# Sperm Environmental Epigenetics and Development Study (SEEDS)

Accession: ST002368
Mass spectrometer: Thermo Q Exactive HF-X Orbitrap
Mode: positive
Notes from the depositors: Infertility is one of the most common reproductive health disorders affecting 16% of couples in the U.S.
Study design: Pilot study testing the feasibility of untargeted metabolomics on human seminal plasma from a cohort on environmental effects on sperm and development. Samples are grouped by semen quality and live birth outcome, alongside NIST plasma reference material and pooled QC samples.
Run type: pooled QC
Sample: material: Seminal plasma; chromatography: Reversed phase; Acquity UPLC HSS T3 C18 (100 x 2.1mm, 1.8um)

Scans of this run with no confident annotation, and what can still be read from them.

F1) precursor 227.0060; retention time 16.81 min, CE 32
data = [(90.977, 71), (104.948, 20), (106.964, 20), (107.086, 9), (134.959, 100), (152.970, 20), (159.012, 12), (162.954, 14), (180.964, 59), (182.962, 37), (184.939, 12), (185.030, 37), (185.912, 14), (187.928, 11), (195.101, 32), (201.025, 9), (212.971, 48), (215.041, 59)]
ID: Reads as inorganic or metal-containing ion. Confidence 0.80. The spectrum may be mixed.

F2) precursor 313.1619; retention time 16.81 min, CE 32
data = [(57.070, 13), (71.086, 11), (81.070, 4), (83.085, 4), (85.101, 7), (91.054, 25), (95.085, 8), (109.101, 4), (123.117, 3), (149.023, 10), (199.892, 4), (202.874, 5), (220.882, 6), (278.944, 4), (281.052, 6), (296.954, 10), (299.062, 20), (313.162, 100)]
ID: Small ions: 123.117 C9H15+, 109.101 C8H13+, 91.054 C7H7+, 85.101 C6H13+, 83.085 C6H11+, 81.070 C6H9+, 71.086 C5H11+, 57.070 C4H9+. Formula: undetermined. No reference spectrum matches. The spectrum may be mixed.

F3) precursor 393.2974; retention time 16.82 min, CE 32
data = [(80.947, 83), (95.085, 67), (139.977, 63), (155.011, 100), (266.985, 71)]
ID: Best ion formula, uncertain: C22H42NaO4+. This scan alone may not settle the call.

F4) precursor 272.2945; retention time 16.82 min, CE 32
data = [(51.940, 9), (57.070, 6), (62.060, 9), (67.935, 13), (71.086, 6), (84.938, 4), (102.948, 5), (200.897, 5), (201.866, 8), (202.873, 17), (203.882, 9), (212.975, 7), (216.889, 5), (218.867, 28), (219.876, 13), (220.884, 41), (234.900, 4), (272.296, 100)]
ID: Reads as inorganic or metal-containing ion. This scan alone may not settle the call. Confidence 0.78.

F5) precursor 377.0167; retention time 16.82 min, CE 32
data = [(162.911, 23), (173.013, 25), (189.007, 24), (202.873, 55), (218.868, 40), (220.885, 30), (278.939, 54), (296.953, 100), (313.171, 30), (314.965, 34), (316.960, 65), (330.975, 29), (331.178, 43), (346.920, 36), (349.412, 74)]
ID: Reads as inorganic or metal-containing ion. Confidence 0.80. The spectrum may be mixed.

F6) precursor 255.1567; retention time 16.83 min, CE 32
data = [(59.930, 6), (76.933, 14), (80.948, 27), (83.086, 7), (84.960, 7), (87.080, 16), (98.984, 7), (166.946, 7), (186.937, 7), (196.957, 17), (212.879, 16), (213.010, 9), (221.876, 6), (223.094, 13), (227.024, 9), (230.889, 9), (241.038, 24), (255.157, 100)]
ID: Small ions: 87.080 C5H11O+, 83.086 C6H11+. Formula: undetermined. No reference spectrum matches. The spectrum may be mixed.

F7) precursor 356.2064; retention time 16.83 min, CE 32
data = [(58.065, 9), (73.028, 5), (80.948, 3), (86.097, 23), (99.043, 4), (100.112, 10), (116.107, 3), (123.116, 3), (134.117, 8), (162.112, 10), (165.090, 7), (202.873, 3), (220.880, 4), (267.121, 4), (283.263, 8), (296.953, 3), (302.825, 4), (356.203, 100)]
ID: Small ions: 162.112 C7H16NO3+, 116.107 C6H14NO+, 100.112 C6H14N+, 86.097 C5H12N+, 58.065 C3H8N+. Formula candidates: C18H30NO6+ (score 0.27, explains 34%). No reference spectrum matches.

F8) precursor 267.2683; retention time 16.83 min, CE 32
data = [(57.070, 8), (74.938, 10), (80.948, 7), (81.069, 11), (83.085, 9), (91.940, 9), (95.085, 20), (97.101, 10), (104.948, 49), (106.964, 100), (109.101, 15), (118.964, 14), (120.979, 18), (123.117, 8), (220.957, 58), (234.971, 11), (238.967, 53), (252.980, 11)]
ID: Best ion formula, uncertain: C18H35O+. Some main peaks are unassigned, so the spectrum may be mixed. The spectrum may be mixed.

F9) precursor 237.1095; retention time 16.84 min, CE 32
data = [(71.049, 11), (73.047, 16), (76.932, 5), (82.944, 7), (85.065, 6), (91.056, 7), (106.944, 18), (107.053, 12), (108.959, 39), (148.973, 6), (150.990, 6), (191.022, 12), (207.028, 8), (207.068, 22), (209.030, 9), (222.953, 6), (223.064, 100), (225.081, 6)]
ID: Reads as siloxane background ion. Confidence 0.95. The spectrum may be mixed.

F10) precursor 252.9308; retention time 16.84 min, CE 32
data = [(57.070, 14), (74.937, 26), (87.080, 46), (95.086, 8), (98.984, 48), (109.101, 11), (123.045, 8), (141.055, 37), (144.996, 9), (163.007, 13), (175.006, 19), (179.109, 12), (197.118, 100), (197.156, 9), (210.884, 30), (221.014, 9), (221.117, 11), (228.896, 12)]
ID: Formula: undetermined. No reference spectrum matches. The spectrum may be mixed.

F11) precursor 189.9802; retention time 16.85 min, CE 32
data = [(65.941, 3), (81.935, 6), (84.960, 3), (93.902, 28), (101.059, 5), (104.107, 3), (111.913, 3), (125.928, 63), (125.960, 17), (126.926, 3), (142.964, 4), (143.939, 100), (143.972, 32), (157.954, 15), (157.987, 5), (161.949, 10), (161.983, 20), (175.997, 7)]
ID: Reads as inorganic or metal-containing ion. Confidence 0.80.

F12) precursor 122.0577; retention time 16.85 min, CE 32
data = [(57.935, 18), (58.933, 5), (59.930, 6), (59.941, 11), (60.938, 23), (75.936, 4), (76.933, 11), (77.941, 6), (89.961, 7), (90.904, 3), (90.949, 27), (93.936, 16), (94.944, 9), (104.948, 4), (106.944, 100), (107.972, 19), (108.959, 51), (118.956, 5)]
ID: Reads as inorganic or metal-containing ion. Confidence 0.80. The spectrum may be mixed.

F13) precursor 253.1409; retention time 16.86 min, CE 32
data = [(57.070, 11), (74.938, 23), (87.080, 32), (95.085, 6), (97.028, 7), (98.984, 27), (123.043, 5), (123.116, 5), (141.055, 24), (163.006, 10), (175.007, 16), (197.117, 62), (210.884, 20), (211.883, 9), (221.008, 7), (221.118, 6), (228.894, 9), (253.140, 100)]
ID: Best ion formula, uncertain: C12H22NaO4+. Confidence 0.64. The spectrum may be mixed.
Candidates for C12H22O4 [M+Na]+, with the chance of each: 0.40 Dodecanedioic acid, O=C(O)CCCCCCCCCCC(=O)O; 0.60 none of these
Peaks: 57.070: C4H9+; 87.080: C5H11O+; 95.085: C7H11+; 97.028: C5H5O2+; 123.043: C5H8NaO2+; 123.116: C9H15+; 141.055: C7H9O3+; 197.117: C11H17O3+; 253.140: C12H22NaO4+ (precursor)

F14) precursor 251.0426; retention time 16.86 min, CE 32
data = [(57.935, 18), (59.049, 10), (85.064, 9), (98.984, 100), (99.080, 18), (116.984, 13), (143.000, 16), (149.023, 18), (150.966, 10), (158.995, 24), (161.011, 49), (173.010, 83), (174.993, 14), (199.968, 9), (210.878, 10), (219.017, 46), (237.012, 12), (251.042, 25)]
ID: Neutral losses: CH4O to 219.017. Small ions: 99.080 C6H11O+, 59.049 C3H7O+. Formula: undetermined. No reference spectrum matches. The spectrum may be mixed.

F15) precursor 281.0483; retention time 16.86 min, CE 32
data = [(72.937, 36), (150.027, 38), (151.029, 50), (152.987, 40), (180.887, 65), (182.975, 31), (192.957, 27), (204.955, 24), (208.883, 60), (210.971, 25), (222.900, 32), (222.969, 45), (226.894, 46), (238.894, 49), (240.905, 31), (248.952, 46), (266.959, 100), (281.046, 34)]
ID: Reads as inorganic or metal-containing ion. Confidence 0.80.
